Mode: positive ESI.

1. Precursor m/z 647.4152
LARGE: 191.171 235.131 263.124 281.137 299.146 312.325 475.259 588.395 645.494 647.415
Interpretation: No annotation. Eluted at 605 s.

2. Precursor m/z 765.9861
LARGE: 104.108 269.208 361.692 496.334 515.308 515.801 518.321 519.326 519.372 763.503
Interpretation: Small ions: 104.108 C5H14NO+. Eluted at 412 s.

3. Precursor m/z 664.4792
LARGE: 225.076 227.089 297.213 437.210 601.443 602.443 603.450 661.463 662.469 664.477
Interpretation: No confident match or formula. Eluted at 697 s.

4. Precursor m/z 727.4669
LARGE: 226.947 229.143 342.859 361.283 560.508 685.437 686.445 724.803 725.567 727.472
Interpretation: Unknown. Eluted at 773 s.

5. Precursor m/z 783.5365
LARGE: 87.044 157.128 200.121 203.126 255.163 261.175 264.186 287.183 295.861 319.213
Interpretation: Small ions: 87.044 C4H7O2+. Eluted at 635 s.

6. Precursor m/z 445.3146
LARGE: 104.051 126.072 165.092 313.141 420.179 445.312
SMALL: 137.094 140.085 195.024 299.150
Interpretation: Small ions: 165.092 C10H13O2+. Eluted at 414 s.

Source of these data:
Source: Mus musculus
Instrument: maXis
Study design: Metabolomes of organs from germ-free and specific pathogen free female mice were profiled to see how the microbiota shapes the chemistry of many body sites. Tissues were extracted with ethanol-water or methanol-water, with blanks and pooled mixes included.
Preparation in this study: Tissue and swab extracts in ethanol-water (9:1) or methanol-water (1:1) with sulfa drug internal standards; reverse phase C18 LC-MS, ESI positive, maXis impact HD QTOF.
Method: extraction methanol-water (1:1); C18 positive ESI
Extract: methanol-water (1:1)
Genotype: germ free
Sex: female
Health: healthy
Project: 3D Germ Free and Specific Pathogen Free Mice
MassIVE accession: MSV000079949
